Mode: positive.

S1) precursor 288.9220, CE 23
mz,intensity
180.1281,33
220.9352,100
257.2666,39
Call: Reads as inorganic or metal-containing ion. This scan alone may not settle the call. Confidence 0.78. Observed at 269 s.

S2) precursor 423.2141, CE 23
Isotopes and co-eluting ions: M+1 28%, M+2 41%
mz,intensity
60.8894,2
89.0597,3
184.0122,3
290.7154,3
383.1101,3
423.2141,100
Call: Best ion formula, uncertain: C24H32NaO5+. This ion alone may not settle the call. Observed at 270 s.

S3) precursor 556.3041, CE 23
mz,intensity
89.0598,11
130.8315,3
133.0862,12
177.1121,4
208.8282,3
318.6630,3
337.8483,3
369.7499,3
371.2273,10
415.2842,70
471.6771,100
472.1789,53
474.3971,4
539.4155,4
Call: Best ion formula, uncertain: C28H47NO8P+. This scan alone may not settle the call. Much of the strong signal is not assigned to this ion. The spectrum may be mixed. Observed at 270 s.

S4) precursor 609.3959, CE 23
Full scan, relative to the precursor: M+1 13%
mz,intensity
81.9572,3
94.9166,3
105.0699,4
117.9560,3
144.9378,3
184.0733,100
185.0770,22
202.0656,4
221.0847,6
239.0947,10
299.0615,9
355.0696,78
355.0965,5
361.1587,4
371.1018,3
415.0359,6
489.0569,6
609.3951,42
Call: Reads as siloxane background ion. Confidence 0.95. Observed at 271 s.

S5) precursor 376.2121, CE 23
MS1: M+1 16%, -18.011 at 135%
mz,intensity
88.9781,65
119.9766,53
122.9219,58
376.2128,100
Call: Best ion formula, uncertain: C21H30NO5+. This scan alone may not settle the call. Observed at 271 s.

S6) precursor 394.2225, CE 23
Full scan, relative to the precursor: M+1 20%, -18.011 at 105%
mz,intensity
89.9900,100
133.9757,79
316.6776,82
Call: Best ion formula, uncertain: C21H32NO6+. This scan alone may not settle the call. Observed at 272 s.

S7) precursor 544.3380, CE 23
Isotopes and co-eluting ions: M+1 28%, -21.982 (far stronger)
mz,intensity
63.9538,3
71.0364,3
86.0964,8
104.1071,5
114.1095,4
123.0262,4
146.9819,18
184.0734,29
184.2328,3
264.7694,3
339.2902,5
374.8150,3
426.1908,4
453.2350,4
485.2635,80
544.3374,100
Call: C26H52NNaO7P+; most likely C26H52NO7P as [M+Na]+. No structure assigned. Class: Glycerophospholipids. Confidence 0.90. Observed at 272 s.
Annotated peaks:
  86.0964: C5H12N+
  104.1071: C5H14NO+
  146.9819: C2H5NaO4P+
  339.2902: C21H39O3+
  485.2635: C23H43NaO7P+ (loss of C3H9N)
  544.3374: C26H52NNaO7P+ precursor

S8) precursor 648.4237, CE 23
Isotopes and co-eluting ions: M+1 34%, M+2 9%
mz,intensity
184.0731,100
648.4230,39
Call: C33H63NO9P+; most likely C33H64NO10P as [M+H-H2O]+. No structure assigned. This scan alone may not settle the call. Confidence 0.77. Observed at 273 s.
Annotated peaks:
  184.0731: C5H15NO4P+
  648.4230: C33H63NO9P+ precursor

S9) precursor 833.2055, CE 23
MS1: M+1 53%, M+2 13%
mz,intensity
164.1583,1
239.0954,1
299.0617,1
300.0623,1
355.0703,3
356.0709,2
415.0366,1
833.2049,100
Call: Reads as siloxane background ion. Confidence 0.95. Observed at 273 s.

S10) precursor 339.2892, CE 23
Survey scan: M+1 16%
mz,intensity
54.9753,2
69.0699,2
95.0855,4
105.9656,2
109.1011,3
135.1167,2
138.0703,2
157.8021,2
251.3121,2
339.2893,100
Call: Best ion formula, uncertain: C21H39O3+. Confidence 0.85. Observed at 273 s.
Chance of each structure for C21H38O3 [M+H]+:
  CCCCCCCCCCCC(O)CC1OC(=O)C1CC=C(C)C 0.11
  5-heptadec-8-enyl-3-hydroxyoxolan-2-one, CCCCCCCCC=CCCCCCCCC1CC(O)C(=O)O1 0.04
  something else 0.85
Annotated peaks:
  69.0699: C5H9+
  95.0855: C7H11+
  109.1011: C8H13+
  135.1167: C10H15+
  339.2893: C21H39O3+ precursor

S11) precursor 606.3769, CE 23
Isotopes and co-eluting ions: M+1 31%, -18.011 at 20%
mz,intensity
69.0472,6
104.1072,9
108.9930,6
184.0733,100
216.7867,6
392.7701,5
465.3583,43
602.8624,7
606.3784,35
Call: Best ion formula, uncertain: C30H57NO9P+. Class: Glycerophospholipids. Confidence 0.86. Observed at 274 s.
Annotated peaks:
  104.1072: C5H14NO+
  184.0733: C5H15NO4P+
  465.3583: C28H49O5+ (loss of C2H8NO4P)
  606.3784: C30H57NO9P+ precursor

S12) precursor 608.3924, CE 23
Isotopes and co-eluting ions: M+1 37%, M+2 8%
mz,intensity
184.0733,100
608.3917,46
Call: Likely the lipid PC 22:1;O (C30H59NO9P, [M]+). This scan alone may not settle the call. Confidence 0.77. Observed at 274 s.
Annotated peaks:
  184.0733: C5H15NO4P+
  608.3917: C30H59NO9P+ precursor

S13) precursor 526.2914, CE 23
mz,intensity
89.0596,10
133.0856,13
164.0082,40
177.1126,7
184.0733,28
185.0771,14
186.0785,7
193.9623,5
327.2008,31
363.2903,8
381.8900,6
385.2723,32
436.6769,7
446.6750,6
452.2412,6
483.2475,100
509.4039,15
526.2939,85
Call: Neutral losses: C2H8NO4P to 385.2723. No confident formula. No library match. The spectrum may be mixed. Observed at 275 s.

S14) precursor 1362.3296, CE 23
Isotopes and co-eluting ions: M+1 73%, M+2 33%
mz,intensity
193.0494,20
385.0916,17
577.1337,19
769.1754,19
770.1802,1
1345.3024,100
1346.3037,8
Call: [M+NH4]+ of C70H56O28; a weak lead is O=C1OCCOC(=O)c2ccc(cc2)C(=O)OCCOC(=O)c2ccc(cc2)C(=O)OCCOC(=O)c2ccc(cc2)C(=O)OCCOC(=O)c2ccc(cc2)C(=O)OCCOC(=O)c2ccc(cc2)C(=O)OCCOC(=O)c2ccc(cc2)C(=O)OCCOC(=O)c2ccc1cc2 or something close to it. Confidence 0.51. Observed at 276 s.
Chance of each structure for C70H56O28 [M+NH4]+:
  O=C1OCCOC(=O)c2ccc(cc2)C(=O)OCCOC(=O)c2ccc(cc2)C(=O)OCCOC(=O)c2ccc(cc2)C(=O)OCCOC(=O)c2ccc(cc2)C(=O)OCCOC(=O)c2ccc(cc2)C(=O)OCCOC(=O)c2ccc(cc2)C(=O)OCCOC(=O)c2ccc1cc2 0.18
  something else 0.82
Annotated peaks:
  193.0494: C10H9O4+
  385.0916: C20H17O8+
  1345.3024: C70H57O28+ (loss of NH3)

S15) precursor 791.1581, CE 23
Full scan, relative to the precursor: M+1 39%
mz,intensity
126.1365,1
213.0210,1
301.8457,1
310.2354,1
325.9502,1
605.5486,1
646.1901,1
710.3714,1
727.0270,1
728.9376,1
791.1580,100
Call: Best ion formula, uncertain: C40H32NaO16+. This ion alone may not settle the call. Observed at 276 s.

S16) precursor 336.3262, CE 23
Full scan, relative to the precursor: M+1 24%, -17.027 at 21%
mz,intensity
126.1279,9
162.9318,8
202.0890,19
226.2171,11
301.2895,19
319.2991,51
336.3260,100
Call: Best ion formula, uncertain: C22H42NO+. Confidence 0.86. Observed at 276 s.
Annotated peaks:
  126.1279: C8H16N+
  226.2171: C14H28NO+ (loss of C8H14)
  301.2895: C22H37+ (loss of H2O + NH3)
  319.2991: C22H39O+ (loss of NH3)
  336.3260: C22H42NO+ precursor

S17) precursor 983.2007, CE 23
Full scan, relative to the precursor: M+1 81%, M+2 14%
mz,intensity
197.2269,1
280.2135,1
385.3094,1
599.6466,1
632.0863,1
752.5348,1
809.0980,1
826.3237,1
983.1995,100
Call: Composition C50H40NaO20+; not identified further. This ion alone may not settle the call. Observed at 277 s.

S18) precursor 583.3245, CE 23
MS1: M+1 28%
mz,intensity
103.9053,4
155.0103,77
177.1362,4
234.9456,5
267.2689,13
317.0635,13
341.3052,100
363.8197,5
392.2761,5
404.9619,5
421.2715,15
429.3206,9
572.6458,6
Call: Likely the lipid LPI 18:0 (C27H53O12P, [M+H-H2O]+). Confidence 0.76. Observed at 278 s.
Annotated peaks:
  155.0103: C3H8O5P+
  267.2689: C18H35O+
  317.0635: C9H18O10P+
  341.3052: C21H41O3+
  421.2715: C21H42O6P+ (loss of C6H10O5)
  429.3206: C24H45O6+ (loss of C3H7O5P)

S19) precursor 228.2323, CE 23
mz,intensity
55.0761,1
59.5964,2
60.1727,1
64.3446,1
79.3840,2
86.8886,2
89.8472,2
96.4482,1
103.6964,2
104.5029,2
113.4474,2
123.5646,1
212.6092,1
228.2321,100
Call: Best ion formula, uncertain: C14H30NO+. This scan alone may not settle the call. Observed at 278 s.

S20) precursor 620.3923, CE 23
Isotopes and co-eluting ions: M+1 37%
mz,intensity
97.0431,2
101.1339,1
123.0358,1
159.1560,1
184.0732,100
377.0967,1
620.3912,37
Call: Best ion formula, uncertain: C31H59NO9P+. Class: Glycerophospholipids. Confidence 0.74. Observed at 279 s.
Annotated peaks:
  184.0732: C5H15NO4P+
  620.3912: C31H59NO9P+ precursor

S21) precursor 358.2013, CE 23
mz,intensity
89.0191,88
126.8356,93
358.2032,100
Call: Best ion formula, uncertain: C21H28NO4+. This scan alone may not settle the call. The spectrum may be mixed. Observed at 279 s.

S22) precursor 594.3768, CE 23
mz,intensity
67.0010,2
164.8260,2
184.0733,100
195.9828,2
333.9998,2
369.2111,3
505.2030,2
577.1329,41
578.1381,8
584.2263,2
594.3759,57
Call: A weak lead: PC 21:1;O, C29H56NO9P, [M+H]+. Confidence 0.63. The spectrum may be mixed. Observed at 279 s.
Annotated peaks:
  184.0733: C5H15NO4P+
  594.3759: C29H57NO9P+ precursor

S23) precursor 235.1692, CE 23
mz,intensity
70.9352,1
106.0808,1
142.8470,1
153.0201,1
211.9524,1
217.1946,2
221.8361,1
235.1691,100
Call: Best ion formula, uncertain: C15H23O2+. Observed at 279 s.

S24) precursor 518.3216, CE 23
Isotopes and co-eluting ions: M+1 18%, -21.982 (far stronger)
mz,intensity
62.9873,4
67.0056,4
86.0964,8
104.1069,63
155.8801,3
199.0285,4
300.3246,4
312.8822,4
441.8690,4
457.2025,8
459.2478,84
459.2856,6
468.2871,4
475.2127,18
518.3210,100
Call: A weak lead: LPC 16:0, C24H50NO7P, [M+Na]+. Confidence 0.69. Observed at 280 s.
Annotated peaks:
  86.0964: C5H12N+
  104.1069: C5H14NO+
  459.2478: C21H41NaO7P+ (loss of C3H9N)
  518.3210: C24H50NNaO7P+ precursor

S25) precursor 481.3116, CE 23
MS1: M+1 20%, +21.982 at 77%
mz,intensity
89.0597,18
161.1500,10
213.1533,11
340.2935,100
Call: Composition C23H47NO7P+; not identified further. The selected precursor is its M+1 isotope peak. Observed at 281 s.

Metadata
Organism: Homo sapiens
MS platform: Thermo Orbitrap Exploris 240
Study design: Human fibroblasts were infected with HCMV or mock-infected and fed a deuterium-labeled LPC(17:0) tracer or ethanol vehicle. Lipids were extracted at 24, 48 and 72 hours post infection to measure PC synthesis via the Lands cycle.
Strain: HFF-hTERT fibroblasts
Time: 48 hours post infection
Material: cultured fibroblast cells
Treatment: mock infection
Study: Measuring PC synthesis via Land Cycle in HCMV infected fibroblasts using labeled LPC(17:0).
